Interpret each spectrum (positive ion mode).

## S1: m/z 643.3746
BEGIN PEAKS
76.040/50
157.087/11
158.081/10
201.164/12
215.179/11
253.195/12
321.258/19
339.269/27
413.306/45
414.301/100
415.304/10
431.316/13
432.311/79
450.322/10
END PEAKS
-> Small ions: 158.081 C7H12NO3+, 157.087 C8H13O3+, 76.040 C2H6NO2+. No confident formula. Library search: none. Retention time: 3.9 min.

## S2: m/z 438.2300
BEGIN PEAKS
95.086/6 C7H11+
139.075/7 C8H11O2+
146.060/8 C9H8NO+
149.133/29 C11H17+
153.091/9 C9H13O2+
153.127/5 C10H17O+
163.148/15 C12H19+
173.133/10 C13H17+
181.159/6 C12H21O+
191.143/27 C13H19O+
209.154/71 C13H21O2+
227.164/9 C13H23O3+
245.175/100 C13H25O4+
263.162/13 C14H24NaO3+
END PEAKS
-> Ion formula probably C21H37NNaO5S+. Another ion of the same compound would help confirm this. Confidence 0.53. Retention time: 3.7 min.

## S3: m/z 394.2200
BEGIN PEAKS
111.117/5 C8H15+
125.096/5 C8H13O+
129.127/6 C8H17O+
149.096/7 C10H13O+
158.081/5 C7H12NO3+
165.091/100 C10H13O2+
166.095/5
177.091/7 C11H13O2+
189.091/6 C12H13O2+
203.107/21 C13H15O2+
205.122/5 C13H17O2+
283.169/15 C19H23O2+
301.179/25 C19H25O3+ loss of C2H7NO3
376.212/10 C21H30NO5+ loss of H2O
END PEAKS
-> Ion C21H32NO6+, likely [M+H]+ of C21H31NO6; structure open. Confidence 0.87. Retention time: 3.7 min.

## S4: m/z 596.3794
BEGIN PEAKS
84.045/12 C4H6NO+
98.060/4 C5H8NO+
126.055/60 C6H8NO2+
135.117/3
138.055/100 C7H8NO2+
139.058/3
144.066/21 C6H10NO3+
161.133/3
168.066/41 C8H10NO3+
186.076/39 C8H12NO4+
204.087/98 C8H14NO5+
205.090/4
222.097/5 C8H16NO6+
357.279/5 C24H37O2+
END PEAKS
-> [M+H]+ of C32H53NO9; a weak lead is CC(=O)NC1C(OC2CC3C4CCC(C(C)CCC(=O)O)C4(C)CCC3C3(C)CCC(O)CC23)OC(CO)C(O)C1O or something close to it. Class: Steroids and steroid derivatives. Confidence 0.52. Retention time: 3.7 min.
Chance of each structure for C32H53NO9 [M+H]+: CC(=O)NC1C(OC2CC3C4CCC(C(C)CCC(=O)O)C4(C)CCC3C3(C)CCC(O)CC23)OC(CO)C(O)C1O 0.11; CC(=O)NC1C(OC2CCC3(C)C(C2)CC(O)C2C3CCC3(C)C(C(C)CCC(=O)O)CCC23)OC(CO)C(O)C1O 0.08; CC(=O)NC1C(OC2CC3CC(O)CCC3(C)C3CCC4(C)C(C(C)CCC(=O)O)CCC4C23)OC(CO)C(O)C1O 0.05; CC(=O)NC1C(OC2CCC3(C)C(CCC4C3CC(O)C3(C)C(C(C)CCC(=O)O)CCC43)C2)OC(CO)C(O)C1O 0.05; CC(=O)NC1C(OC2CCC3(C)C(C2)C(O)CC2C4CCC(C(C)CCC(=O)O)C4(C)CCC23)OC(CO)C(O)C1O 0.04; not listed 0.67

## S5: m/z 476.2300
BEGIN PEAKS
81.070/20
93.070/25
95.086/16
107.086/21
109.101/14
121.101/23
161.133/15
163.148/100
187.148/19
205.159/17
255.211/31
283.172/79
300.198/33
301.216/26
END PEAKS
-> Losses from the precursor: C6H8O6 to 300.198. Small ions: 163.148 C12H19+, 161.133 C12H17+, 121.101 C9H13+, 109.101 C8H13+, 107.086 C8H11+, 95.086 C7H11+, 93.070 C7H9+, 81.070 C6H9+. Candidate ion formulas, none certain: C22H38NO8S+ (score 0.11, explains 100%). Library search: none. Retention time: 4.0 min.

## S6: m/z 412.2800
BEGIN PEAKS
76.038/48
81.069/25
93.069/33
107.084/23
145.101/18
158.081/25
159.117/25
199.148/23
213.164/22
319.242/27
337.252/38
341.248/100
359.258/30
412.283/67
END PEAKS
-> Small ions: 159.117 C12H15+, 158.081 C7H12NO3+, 145.101 C11H13+. No confident formula. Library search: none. Retention time: 3.9 min.

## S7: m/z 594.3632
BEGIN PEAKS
81.070/2
84.045/23 C4H6NO+
98.060/2
126.055/100 C6H8NO2+
138.055/48 C7H8NO2+
144.066/11 C6H10NO3+
159.117/4
161.132/3
168.066/19 C8H10NO3+
186.076/18 C8H12NO4+
204.087/95 C8H14NO5+
205.089/2
355.264/6 C24H35O2+
END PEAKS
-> [M+H]+ of C32H51NO9; a weak lead is CC(=O)NC1C(OC2C=C3CC(O)CCC3(C)C3CCC4(C)C(C(C)CCC(=O)O)CCC4C23)OC(CO)C(O)C1O or something close to it. Class: Steroids and steroid derivatives. Confidence 0.51. Retention time: 3.8 min.
Chance of each structure: CC(=O)NC1C(OC2C=C3CC(O)CCC3(C)C3CCC4(C)C(C(C)CCC(=O)O)CCC4C23)OC(CO)C(O)C1O as [M+H]+ 0.34; CC(=O)NC1C(OC2CCC3(C)C(C2)C(O)C(O)C2C4CCC(C(C)CCC(=O)O)C4(C)CCC23)OC(CO)C(O)C1O as [M+H-H2O]+ 0.08; not listed 0.58

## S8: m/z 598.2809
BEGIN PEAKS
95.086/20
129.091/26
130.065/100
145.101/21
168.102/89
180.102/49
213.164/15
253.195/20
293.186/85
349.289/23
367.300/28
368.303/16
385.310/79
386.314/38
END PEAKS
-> Small ions: 145.101 C11H13+, 130.065 C9H8N+, 95.086 C7H11+. Commonly read as 130.065 (indole methylene), though other structures fit. No confident formula. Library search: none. Retention time: 3.7 min.

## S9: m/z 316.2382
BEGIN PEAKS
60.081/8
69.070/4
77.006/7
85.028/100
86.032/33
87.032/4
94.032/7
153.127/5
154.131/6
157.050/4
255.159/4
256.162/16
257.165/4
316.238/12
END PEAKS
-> Small ions: 85.028 C4H5O2+, 60.081 C3H10N+. Commonly read as 85.028 (the acylcarnitine marker), though other structures fit. No confident formula. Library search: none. Retention time: 3.7 min.

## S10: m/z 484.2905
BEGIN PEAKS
135.117/4 C10H15+
141.018/24 C6H5O4+
145.101/8 C11H13+
147.117/6 C11H15+
159.117/6 C12H15+
173.133/6 C13H17+
199.148/8 C15H19+
215.180/11 C16H23+
255.211/100 C19H27+
256.214/9
273.221/60 C19H29O+
274.224/5
291.231/19 C19H31O2+
431.243/6 C25H35O6+ loss of 2 H2O + NH3
END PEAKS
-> Likely Androsterone glucuronide, CC12CCC3C(CCC4CC(OC5OC(C(=O)O)C(O)C(O)C5O)CCC43C)C1CCC2=O or a close isomer (C25H38O8, [M+NH4]+). Class: Steroids and steroid derivatives. Confidence 0.75. Retention time: 3.9 min.
Chance of each structure for C25H38O8 [M+NH4]+: Androsterone glucuronide, CC12CCC3C(CCC4CC(OC5OC(C(=O)O)C(O)C(O)C5O)CCC43C)C1CCC2=O 0.75; 5alpha-dihydrotestosterone 17-O-(beta-glucuronate), CC12CCC(=O)CC1CCC1C2CCC2(C)C(OC3OC(C(=O)O)C(O)C(O)C3O)CCC12 0.05; not listed 0.20

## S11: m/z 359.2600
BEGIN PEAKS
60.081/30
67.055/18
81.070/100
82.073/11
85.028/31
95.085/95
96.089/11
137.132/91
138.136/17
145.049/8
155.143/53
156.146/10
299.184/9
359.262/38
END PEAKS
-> Small ions: 137.132 C10H17+, 95.085 C7H11+, 85.028 C4H5O2+, 81.070 C6H9+, 67.055 C5H7+, 60.081 C3H10N+. Commonly read as 85.028 (the acylcarnitine marker), though other structures fit. No confident formula. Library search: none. Retention time: 3.7 min.

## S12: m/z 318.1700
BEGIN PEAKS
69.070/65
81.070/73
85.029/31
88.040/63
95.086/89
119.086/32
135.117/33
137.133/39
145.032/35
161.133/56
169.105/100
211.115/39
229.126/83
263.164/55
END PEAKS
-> Small ions: 161.133 C12H17+, 137.133 C10H17+, 135.117 C10H15+, 119.086 C9H11+, 95.086 C7H11+, 88.040 C3H6NO2+, 85.029 C4H5O2+, 81.070 C6H9+, 69.070 C5H9+. No confident formula. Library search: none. Retention time: 3.7 min.

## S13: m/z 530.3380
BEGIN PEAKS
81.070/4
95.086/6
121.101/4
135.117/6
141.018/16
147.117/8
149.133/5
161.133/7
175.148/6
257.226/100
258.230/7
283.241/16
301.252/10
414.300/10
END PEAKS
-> Small ions: 161.133 C12H17+, 147.117 C11H15+, 135.117 C10H15+, 95.086 C7H11+. No confident formula. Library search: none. Retention time: 3.8 min.

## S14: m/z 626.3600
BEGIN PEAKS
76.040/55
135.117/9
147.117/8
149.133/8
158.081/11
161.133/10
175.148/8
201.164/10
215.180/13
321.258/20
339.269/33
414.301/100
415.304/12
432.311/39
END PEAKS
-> Small ions: 161.133 C12H17+, 158.081 C7H12NO3+, 149.133 C11H17+, 147.117 C11H15+, 135.117 C10H15+, 76.040 C2H6NO2+. Candidate ion formulas, none certain: C36H53NO6P+ (score 0.14, explains 100%). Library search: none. Retention time: 3.9 min.

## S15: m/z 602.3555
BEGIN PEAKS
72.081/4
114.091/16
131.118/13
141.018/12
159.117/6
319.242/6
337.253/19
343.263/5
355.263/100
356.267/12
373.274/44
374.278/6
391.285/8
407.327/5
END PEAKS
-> The ion is C30H52NO11+. Much of the strong signal is not assigned to this ion. Retention time: 3.8 min.

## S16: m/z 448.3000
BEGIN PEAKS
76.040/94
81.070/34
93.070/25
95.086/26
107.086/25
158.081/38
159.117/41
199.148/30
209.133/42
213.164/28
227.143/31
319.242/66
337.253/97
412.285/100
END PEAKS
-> Small ions: 159.117 C12H15+, 158.081 C7H12NO3+, 107.086 C8H11+, 95.086 C7H11+, 93.070 C7H9+, 81.070 C6H9+, 76.040 C2H6NO2+. No confident formula. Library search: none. Retention time: 3.9 min.

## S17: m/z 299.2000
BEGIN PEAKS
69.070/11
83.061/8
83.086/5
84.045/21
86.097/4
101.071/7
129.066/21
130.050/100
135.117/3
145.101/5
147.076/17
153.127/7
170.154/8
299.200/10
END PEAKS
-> Small ions: 145.101 C11H13+, 84.045 C4H6NO+, 83.061 C4H7N2+, 69.070 C5H9+. Commonly read as 84.045 (glutamate or glutamine fragment), though other structures fit. No confident formula. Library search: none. Retention time: 3.8 min.

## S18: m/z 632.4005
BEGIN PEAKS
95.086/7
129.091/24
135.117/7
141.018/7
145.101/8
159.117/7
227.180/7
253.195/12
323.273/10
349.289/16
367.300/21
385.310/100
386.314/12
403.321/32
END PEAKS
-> Ion C32H58NO11+, likely [M+NH4]+ of C32H54O11; structure open. Retention time: 3.8 min.

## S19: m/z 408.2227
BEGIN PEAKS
67.055/4
69.070/2
81.070/29 C6H9+
95.086/22 C7H11+
137.133/62 C10H17+
138.136/3
155.143/100 C10H19O+
156.147/5
161.133/3
179.143/2
197.153/5 C12H21O2+
215.082/2
215.164/37 C12H23O3+
216.167/3
END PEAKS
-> Ion C18H34NO9+, likely [M+NH4]+ of C18H30O9; structure open. Confidence 0.82. Retention time: 3.8 min.

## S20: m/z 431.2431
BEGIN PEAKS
81.070/7 C6H9+
95.086/6 C7H11+
105.070/6 C8H9+
107.086/7 C8H11+
121.101/6 C9H13+
133.101/7 C10H13+
145.101/15 C11H13+
147.117/27 C11H15+
159.117/18 C12H15+
161.133/27 C12H17+
173.133/14 C13H17+
255.211/100 C19H27+
256.214/8
431.243/28 precursor
END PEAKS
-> Likely Androsterone glucuronide, CC12CCC3C(CCC4CC(OC5OC(C(=O)O)C(O)C(O)C5O)CCC43C)C1CCC2=O or a close isomer (C25H38O8, [M+H-2H2O]+). Class: Steroids and steroid derivatives. Confidence 0.82. Retention time: 3.9 min.
Chance of each structure for C25H38O8 [M+H-2H2O]+: Androsterone glucuronide, CC12CCC3C(CCC4CC(OC5OC(C(=O)O)C(O)C(O)C5O)CCC43C)C1CCC2=O 0.82; 5alpha-dihydrotestosterone 17-O-(beta-glucuronate), CC12CCC(=O)CC1CCC1C2CCC2(C)C(OC3OC(C(=O)O)C(O)C(O)C3O)CCC12 0.06; not listed 0.12

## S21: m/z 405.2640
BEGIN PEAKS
97.065/45 C6H9O+
99.044/13 C5H7O2+
121.065/12 C8H9O+
145.101/11 C11H13+
209.133/50 C16H17+
227.143/21 C16H19O+
241.159/14 C17H21O+
268.182/20 C19H24O+•
311.200/13 C21H27O2+ loss of C3H10O3
333.221/29 C24H29O+ loss of H8O4
351.232/45 C24H31O2+ loss of 3 H2O
369.243/100 C24H33O3+ loss of 2 H2O
370.246/11
405.264/73 precursor
END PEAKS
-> [M+H]+ of C24H36O5; a weak lead is 7alpha,12alpha-dihydroxy-3-oxochol-4-en-24-oate, CC(CCC(=O)O)C1CCC2C3C(O)CC4=CC(=O)CCC4(C)C3CC(O)C12C or something close to it. Class: Steroids and steroid derivatives. Confidence 0.51. Retention time: 3.8 min.
Chance of each structure for C24H36O5 [M+H]+: 7alpha,12alpha-dihydroxy-3-oxochol-4-en-24-oate, CC(CCC(=O)O)C1CCC2C3C(O)CC4=CC(=O)CCC4(C)C3CC(O)C12C 0.36; 3alpha,12alpha-Dihydroxy-6-oxo-5beta-chol-7-en-24-oic Acid, CC(CCC(=O)O)C1CCC2C3=CC(=O)C4CC(O)CCC4(C)C3CC(O)C21C 0.12; not listed 0.52

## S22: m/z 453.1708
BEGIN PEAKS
95.086/4 C7H11+
144.081/12
181.011/4 C6H6NaO5+
199.021/23 C6H8NaO6+
215.141/9 C13H20NaO+
217.032/38 C6H10NaO7+
219.138/5 C14H19O2+
237.148/8 C14H21O3+
259.131/33 C14H20NaO3+
276.164/6
277.141/100 C14H22NaO4+
277.176/17 C15H26NaO3+
278.145/6
453.172/25 precursor
END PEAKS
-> Ion C20H30NaO10+, likely [M+Na]+ of C20H30O10; structure open. A better scan would help confirm this. Confidence 0.71. Retention time: 3.7 min.

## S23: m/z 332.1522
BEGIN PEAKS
67.055/3
76.022/9 C2H6NS+
81.070/3
91.054/2
105.070/3
107.086/5 C8H11+
109.101/17 C8H13+
118.032/11 C4H8NOS+
122.027/100 C3H8NO2S+
130.050/2
133.101/8 C10H13+
146.027/9 C5H8NO2S+
151.112/4
164.038/47 C5H10NO3S+
END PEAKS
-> Ion C15H26NO5S+, likely [M+H]+ of C15H25NO5S; structure open. Confidence 0.90. Retention time: 3.8 min.

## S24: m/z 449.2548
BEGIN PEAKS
81.070/9 C6H9+
95.085/6 C7H11+
133.101/6 C10H13+
135.117/9 C10H15+
145.101/11 C11H13+
147.117/10 C11H15+
159.117/10 C12H15+
161.133/10 C12H17+
173.133/9 C13H17+
199.148/11 C15H19+
255.211/100 C19H27+
256.215/7
273.221/7 C19H29O+
431.243/7 C25H35O6+ loss of H2O
END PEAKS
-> [M+H-H2O]+ of C25H38O8; a weak lead is Androsterone glucuronide, CC12CCC3C(CCC4CC(OC5OC(C(=O)O)C(O)C(O)C5O)CCC43C)C1CCC2=O or something close to it. Class: Steroids and steroid derivatives. Confidence 0.58. Retention time: 4.0 min.
Chance of each structure for C25H38O8 [M+H-H2O]+: Androsterone glucuronide, CC12CCC3C(CCC4CC(OC5OC(C(=O)O)C(O)C(O)C5O)CCC43C)C1CCC2=O 0.58; CC12CCC3C(CCC4CC(OC(=O)C(O)C(O)C(O)C(O)C=O)CCC43C)C1CCC2=O 0.05; 5alpha-dihydrotestosterone 17-O-(beta-glucuronate), CC12CCC(=O)CC1CCC1C2CCC2(C)C(OC3OC(C(=O)O)C(O)C(O)C3O)CCC12 0.05; not listed 0.32

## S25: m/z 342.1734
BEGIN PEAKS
60.081/5 C3H10N+
71.086/3
85.029/100 C4H5O2+
119.085/2
129.000/2
144.102/3
155.089/3
161.133/4
181.068/23 C10H13OS+
199.079/49 C10H15O2S+
200.082/2
283.099/30 C14H19O4S+ loss of C3H9N
342.173/33 precursor
END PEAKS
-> Ion formula probably C17H28NO4S+. Another ion of the same compound would help confirm this. Confidence 0.81. Retention time: 3.8 min.

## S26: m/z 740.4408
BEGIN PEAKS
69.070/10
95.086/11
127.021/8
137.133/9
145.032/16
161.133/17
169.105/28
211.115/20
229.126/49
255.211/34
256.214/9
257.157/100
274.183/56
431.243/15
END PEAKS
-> Small ions: 161.133 C12H17+, 137.133 C10H17+, 95.086 C7H11+, 69.070 C5H9+. No confident formula. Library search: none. Retention time: 3.9 min.

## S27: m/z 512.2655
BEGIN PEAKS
76.040/100 C2H6NO2+
81.070/10 C6H9+
85.065/17 C5H9O+
95.086/8 C7H11+
133.101/13 C10H13+
135.117/8 C10H15+
145.101/11 C11H13+
147.117/9 C11H15+
157.101/9 C12H13+
159.117/10 C12H15+
161.133/9 C12H17+
211.148/8 C16H19+
321.257/20 C24H33+
339.268/14 C24H35O+
END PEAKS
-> Ion C26H42NO7S+, likely [M+H]+ of C26H41NO7S; structure open. Class: Steroids and steroid derivatives. Confidence 0.72. Retention time: 3.9 min.
Chance of each structure: CC(CCC(=O)NCC(=O)O)C1CCC2C3CC=C4CC(OS(=O)(=O)O)CCC4(C)C3CCC12C as [M+H]+ 0.27; CC(CCC(=O)NCC(=O)O)C1CCC2C3C(O)CC4CC(OS(=O)(=O)O)CCC4(C)C3CCC12C as [M+H-H2O]+ 0.05; not listed 0.68

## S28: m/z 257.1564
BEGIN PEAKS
55.055/12 C4H7+
67.055/30 C5H7+
69.070/17 C5H9+
81.070/85 C6H9+
83.086/11 C6H11+
93.070/13 C7H9+
95.086/83 C7H11+
105.070/14 C8H9+
119.086/27 C9H11+
133.101/17 C10H13+
135.117/23 C10H15+
137.132/100 C10H17+
161.133/50 C12H17+ loss of C2H8O2S
179.143/15 C12H19O+ loss of C2H6OS
END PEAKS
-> Ion formula probably C14H25O2S+. Confidence 0.70. Retention time: 4.0 min.

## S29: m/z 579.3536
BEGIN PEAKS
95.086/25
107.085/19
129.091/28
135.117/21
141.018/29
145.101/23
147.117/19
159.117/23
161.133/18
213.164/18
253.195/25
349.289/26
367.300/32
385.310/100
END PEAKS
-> Small ions: 161.133 C12H17+, 159.117 C12H15+, 147.117 C11H15+, 145.101 C11H13+, 135.117 C10H15+, 129.091 C7H13O2+, 107.085 C8H11+, 95.086 C7H11+. No confident formula. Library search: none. Retention time: 3.8 min.

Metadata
Organism or sample type: Homo sapiens
MS platform: Q Exactive
Run details: clinical group: healthy; material: urine; extract: methanol; method: C18 positive ESI, Q Exactive
Dataset: Amerindians UrbanizationGradient
Tags: feces, urine, skin, urban
Accession: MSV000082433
